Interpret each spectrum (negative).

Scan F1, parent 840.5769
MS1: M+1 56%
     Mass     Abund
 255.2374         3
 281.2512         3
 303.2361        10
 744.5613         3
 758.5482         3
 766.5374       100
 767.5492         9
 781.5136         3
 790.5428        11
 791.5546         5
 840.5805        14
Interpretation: Likely the lipid PC 36:4 (C44H80NO8P, [M+CH3COO]-). Estimated probability 0.85. RT = 112 s.
Peak assignments: 766.5374 C43H77NO8P- loss of C3H6O2 | 840.5805 C46H83NO10P- (precursor)

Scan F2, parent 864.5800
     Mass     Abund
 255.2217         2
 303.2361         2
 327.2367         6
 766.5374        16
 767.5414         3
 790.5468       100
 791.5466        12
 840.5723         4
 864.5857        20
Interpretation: Best ion formula, uncertain: C48H83NO10P-. RT = 112 s

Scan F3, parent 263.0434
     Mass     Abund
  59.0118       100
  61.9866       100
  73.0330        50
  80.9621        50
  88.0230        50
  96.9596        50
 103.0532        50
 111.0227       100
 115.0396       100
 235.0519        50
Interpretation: Ion formula C9H12ClN2O5-; adduct and structure open. This ion alone may not settle the call. Some main peaks are unassigned, so the spectrum may be mixed. The spectrum may be mixed. RT = 114 s

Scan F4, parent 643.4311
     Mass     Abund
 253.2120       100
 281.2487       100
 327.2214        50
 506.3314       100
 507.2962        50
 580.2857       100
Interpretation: Best ion formula, uncertain: C35H64O8P-. The spectrum may be mixed. RT = 114 s

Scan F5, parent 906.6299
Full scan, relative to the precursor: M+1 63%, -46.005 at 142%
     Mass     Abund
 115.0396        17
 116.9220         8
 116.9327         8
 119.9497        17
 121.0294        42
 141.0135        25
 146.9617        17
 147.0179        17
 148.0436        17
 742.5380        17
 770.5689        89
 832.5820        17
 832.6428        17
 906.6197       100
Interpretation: Best ion formula, uncertain: C51H89NO10P-. This scan alone may not settle the call. Estimated probability 0.73. RT = 114 s.
Peak assignments: 115.0396 C5H7O3- | 121.0294 C7H5O2- | 832.5820 C48H83NO8P- loss of C3H6O2 | 906.6197 C51H89NO10P- (precursor)

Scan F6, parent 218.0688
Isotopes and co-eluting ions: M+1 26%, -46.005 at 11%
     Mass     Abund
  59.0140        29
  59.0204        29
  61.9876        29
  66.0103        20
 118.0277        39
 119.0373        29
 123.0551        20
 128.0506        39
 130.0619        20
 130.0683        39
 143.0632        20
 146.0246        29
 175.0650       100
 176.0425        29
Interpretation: Best ion formula, uncertain: C9H8N5O2-. This scan alone may not settle the call. Some main peaks are unassigned, so the spectrum may be mixed. RT = 114 s

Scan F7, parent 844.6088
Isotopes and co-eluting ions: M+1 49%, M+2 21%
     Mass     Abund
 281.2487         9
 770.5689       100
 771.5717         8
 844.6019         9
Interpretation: Likely the lipid PC 36:2 (C44H84NO8P, [M+CH3COO]-). Estimated probability 0.88. RT = 116 s.
Peak assignments: 281.2487 C18H33O2- | 770.5689 C43H81NO8P- loss of C3H6O2 | 844.6019 C46H87NO10P- (precursor)

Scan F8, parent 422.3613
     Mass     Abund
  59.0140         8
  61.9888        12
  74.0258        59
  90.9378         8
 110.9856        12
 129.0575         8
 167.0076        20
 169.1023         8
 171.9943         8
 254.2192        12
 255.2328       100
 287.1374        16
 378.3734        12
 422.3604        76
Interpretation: Best ion formula, uncertain: C26H48NO3-. This scan alone may not settle the call. Estimated probability 0.77. The spectrum may be mixed. RT = 117 s.
Peak assignments: 59.0140 C2H3O2- | 74.0258 C2H4NO2- | 169.1023 C13H13- | 255.2328 C16H31O2- loss of C10H17NO | 378.3734 C25H48NO- loss of CO2 | 422.3604 C26H48NO3- (precursor)

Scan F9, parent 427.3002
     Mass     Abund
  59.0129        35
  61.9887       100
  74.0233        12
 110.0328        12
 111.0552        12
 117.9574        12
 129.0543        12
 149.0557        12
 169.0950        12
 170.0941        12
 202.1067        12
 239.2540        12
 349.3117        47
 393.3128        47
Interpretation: Losses from the precursor: H2S to 393.3128. Small ions: 74.0233 C2H4NO2-, 59.0129 C2H3O2-. No formula scored well. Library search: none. The spectrum may be mixed. RT = 118 s

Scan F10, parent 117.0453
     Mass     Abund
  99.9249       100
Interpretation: Best ion formula, uncertain: C7H5N2-. Some main peaks are unassigned, so the spectrum may be mixed. The spectrum may be mixed. RT = 119 s

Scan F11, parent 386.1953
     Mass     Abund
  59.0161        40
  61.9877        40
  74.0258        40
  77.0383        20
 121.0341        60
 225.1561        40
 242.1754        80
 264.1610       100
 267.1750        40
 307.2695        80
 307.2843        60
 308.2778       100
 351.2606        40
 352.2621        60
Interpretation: Best ion formula, uncertain: C22H28NO5-. This scan alone may not settle the call. Some main peaks are unassigned, so the spectrum may be mixed. RT = 120 s

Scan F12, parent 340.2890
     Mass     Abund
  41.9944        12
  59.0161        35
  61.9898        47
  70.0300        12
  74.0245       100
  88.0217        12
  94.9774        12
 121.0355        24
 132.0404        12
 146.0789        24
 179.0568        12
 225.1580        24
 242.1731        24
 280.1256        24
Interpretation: Small ions: 74.0245 C2H4NO2-, 70.0300 C3H4NO-. Often a marker: 74.0245 (glycinate); isomers are possible. No formula scored well. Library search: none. RT = 120 s

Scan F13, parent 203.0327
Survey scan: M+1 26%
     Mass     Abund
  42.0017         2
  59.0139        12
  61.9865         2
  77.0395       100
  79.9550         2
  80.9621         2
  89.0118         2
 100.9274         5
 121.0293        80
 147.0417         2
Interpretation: Small ions: 77.0395 C6H5-, 59.0139 C2H3O2-. No formula scored well. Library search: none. RT = 121 s

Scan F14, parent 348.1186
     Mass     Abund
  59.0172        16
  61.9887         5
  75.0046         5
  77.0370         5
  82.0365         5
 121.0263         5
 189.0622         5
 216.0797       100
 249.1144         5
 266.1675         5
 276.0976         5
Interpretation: Best ion formula, uncertain: C16H18N3O6-. This scan alone may not settle the call. Estimated probability 0.81. RT = 121 s.
Peak assignments: 121.0263 C2H5N2O4- | 249.1144 C14H17O4- loss of C2HN3O2 | 276.0976 C13H14N3O4- loss of C3H4O2

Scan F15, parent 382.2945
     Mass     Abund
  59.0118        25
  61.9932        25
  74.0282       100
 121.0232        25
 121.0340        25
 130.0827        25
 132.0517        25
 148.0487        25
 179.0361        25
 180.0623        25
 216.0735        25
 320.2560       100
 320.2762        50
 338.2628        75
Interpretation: C22H40NO4-; most likely C22H41NO4 as [M-H]-. No structure assigned. Some main peaks are unassigned, so the spectrum may be mixed. RT = 121 s

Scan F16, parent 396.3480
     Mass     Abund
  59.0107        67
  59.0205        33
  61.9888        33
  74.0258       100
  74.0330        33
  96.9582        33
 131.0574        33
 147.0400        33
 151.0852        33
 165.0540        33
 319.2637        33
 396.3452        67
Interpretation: Best ion formula, uncertain: C24H46NO3-. RT = 122 s

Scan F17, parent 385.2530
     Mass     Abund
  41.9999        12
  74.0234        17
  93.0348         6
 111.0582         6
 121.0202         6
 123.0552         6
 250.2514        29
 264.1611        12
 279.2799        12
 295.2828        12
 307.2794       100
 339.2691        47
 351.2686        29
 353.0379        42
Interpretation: Ion formula C20H37N2O3S-; adduct and structure open. This scan alone may not settle the call. Some main peaks are unassigned, so the spectrum may be mixed. RT = 123 s

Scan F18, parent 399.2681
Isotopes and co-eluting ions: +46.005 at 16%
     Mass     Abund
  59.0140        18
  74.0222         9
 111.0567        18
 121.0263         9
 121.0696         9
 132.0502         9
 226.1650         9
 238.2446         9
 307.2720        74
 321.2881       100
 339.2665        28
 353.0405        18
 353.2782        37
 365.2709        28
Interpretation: Small ions: 111.0567 C5H7N2O-, 59.0140 C2H3O2-. No formula scored well. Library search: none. RT = 123 s

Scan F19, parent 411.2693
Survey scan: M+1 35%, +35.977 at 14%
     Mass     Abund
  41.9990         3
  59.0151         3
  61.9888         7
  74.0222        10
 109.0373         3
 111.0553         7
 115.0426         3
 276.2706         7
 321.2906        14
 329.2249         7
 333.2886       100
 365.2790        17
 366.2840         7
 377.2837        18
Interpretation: Formula candidates: C22H39N2O3S-, score 0.10. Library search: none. RT = 123 s

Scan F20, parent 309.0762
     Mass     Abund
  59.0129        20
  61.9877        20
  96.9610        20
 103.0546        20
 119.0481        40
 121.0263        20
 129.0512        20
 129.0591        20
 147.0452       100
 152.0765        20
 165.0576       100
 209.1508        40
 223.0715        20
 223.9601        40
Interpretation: Best ion formula, uncertain: C18H13O5-. Some main peaks are unassigned, so the spectrum may be mixed. The spectrum may be mixed. RT = 124 s

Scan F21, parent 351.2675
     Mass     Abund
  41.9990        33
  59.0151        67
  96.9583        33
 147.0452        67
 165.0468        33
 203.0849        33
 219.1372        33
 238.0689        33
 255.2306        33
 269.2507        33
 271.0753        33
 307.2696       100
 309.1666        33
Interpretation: Best ion formula, uncertain: C20H35N2O3-. May be an in-source fragment. RT = 124 s

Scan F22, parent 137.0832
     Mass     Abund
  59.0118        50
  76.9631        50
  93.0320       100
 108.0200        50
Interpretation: C6H9N4-; most likely C6H10N4 as [M-H]-. No structure assigned. The spectrum may be mixed. RT = 126 s

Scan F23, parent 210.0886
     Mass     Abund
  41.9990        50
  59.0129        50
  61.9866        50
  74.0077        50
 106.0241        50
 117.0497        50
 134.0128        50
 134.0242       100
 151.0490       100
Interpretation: Ion formula C9H12N3O3-; adduct and structure open. This scan alone may not settle the call. Some main peaks are unassigned, so the spectrum may be mixed. RT = 126 s

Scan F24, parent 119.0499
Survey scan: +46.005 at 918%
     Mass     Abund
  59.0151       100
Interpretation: Best ion formula, uncertain: C8H7O-. This scan alone may not settle the call. Some main peaks are unassigned, so the spectrum may be mixed. RT = 127 s

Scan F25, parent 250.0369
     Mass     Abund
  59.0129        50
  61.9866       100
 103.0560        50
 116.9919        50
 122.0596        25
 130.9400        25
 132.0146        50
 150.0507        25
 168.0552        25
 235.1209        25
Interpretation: Small ions: 59.0129 C2H3O2-. No formula scored well. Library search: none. The spectrum may be mixed. RT = 127 s

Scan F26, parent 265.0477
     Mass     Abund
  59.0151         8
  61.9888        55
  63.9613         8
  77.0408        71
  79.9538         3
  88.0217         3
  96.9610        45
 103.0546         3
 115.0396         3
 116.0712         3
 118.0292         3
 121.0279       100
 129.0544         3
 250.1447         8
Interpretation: Small ions: 77.0408 C6H5-, 59.0151 C2H3O2-. No formula scored well. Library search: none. RT = 127 s

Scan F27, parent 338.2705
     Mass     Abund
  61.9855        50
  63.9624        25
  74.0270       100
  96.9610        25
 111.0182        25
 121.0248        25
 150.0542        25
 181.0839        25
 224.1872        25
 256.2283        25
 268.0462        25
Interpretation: Best ion formula, uncertain: C20H36NO3-. Some main peaks are unassigned, so the spectrum may be mixed. RT = 127 s

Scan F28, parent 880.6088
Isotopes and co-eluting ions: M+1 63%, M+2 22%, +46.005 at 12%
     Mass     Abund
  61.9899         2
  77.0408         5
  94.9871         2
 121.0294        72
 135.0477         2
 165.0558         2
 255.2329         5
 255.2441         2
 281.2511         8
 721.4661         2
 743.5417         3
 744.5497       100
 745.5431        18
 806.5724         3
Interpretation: A weak lead: PC 40:5, C48H86NO8P, [M+HCOO]-. This scan alone may not settle the call. Estimated probability 0.69. RT = 127 s.
Peak assignments: 77.0408 C6H5- | 121.0294 C7H5O2- | 255.2329 C16H31O2-

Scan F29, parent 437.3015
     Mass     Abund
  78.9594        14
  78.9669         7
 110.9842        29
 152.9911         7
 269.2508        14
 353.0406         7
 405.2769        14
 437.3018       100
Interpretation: Best ion formula, uncertain: C22H46O6P-. Estimated probability 0.63. RT = 128 s.
Peak assignments: 78.9594 O3P- | 110.9842 CH4O4P- | 405.2769 C21H42O5P- loss of CH4O | 437.3018 C22H46O6P- (precursor)
Chance of each structure for C22H47O6P [M-H]-: mLPA(O-18:0), CCCCCCCCCCCCCCCCCCOCC(O)COP(=O)(O)OC, p=0.27 | CCCCCCCCCCCCCCCCOCC(COCC)OP(=O)(O)OC, p=0.13 | (2-methoxy-3-octadecoxypropyl) dihydrogen phosphate, CCCCCCCCCCCCCCCCCCOCC(COP(=O)(O)O)OC, p=0.08 | other, p=0.52

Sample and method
Species: Homo sapiens
Mass spectrometer: ABI Sciex 6600 TripleTOF
Genotype: wild type
Strain: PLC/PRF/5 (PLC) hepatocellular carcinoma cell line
Material: Cultured cells
Run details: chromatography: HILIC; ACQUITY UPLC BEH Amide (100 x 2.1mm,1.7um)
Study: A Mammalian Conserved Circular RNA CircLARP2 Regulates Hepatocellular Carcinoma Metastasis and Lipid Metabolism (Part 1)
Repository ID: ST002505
